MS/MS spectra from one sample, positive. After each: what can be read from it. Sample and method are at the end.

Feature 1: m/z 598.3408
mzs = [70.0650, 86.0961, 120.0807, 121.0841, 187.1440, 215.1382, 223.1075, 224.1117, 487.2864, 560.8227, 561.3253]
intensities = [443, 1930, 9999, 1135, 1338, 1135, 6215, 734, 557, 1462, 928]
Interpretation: Fragments with one fitting formula: 86.0961 C5H12N+. Commonly read as 86.0961 (leucine or isoleucine immonium), though other structures fit. Eluted at 8.5 min.

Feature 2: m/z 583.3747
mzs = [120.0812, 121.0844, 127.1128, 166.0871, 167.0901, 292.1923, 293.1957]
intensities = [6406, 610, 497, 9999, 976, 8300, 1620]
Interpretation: Composition C34H51N2O6+; not identified further. Estimated probability 0.99. Eluted at 9.3 min.

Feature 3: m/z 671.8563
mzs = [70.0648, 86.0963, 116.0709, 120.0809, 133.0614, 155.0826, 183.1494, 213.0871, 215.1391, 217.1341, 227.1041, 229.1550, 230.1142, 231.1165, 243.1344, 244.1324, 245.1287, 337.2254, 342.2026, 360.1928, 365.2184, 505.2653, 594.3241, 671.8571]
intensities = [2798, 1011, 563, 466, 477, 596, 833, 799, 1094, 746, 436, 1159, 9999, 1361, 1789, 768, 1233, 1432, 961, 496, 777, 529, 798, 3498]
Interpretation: Fragments with one fitting formula: 116.0709 C5H10NO2+, 86.0963 C5H12N+, 70.0648 C4H8N+. Commonly read as 70.0648 (proline immonium), though other structures fit. Eluted at 6.1 min.

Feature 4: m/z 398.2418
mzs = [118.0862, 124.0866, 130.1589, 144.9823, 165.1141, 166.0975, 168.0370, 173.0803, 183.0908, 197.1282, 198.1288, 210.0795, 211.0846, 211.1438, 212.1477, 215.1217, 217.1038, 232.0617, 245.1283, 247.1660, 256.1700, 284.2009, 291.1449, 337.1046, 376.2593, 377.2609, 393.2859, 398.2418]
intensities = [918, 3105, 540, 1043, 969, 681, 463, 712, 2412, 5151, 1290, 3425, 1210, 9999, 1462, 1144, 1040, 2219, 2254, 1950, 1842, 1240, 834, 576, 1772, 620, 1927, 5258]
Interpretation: C21H33N3NaO3+; most likely C21H33N3O3 as [M+Na]+. No structure assigned. This ion alone may not settle the call. Estimated probability 0.72. Eluted at 21.3 min.

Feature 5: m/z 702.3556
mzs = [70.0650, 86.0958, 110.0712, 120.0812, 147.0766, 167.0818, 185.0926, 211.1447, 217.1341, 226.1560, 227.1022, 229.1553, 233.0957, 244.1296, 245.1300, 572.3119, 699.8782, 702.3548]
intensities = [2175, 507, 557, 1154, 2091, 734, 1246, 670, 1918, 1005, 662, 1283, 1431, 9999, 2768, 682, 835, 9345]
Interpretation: Fragments with one fitting formula: 147.0766 C5H11N2O3+, 110.0712 C5H8N3+, 70.0650 C4H8N+. Commonly read as 70.0650 (proline immonium), though other structures fit. Eluted at 4.9 min.

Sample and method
Source: Burkholderia
Mass spectrometer: impact
Preparation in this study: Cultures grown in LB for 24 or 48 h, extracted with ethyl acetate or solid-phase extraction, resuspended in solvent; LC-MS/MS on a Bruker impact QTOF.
Extract: solid-phase extraction
Medium: LB
Time: 24 h
Title: Burkholderia trimethoprim LB
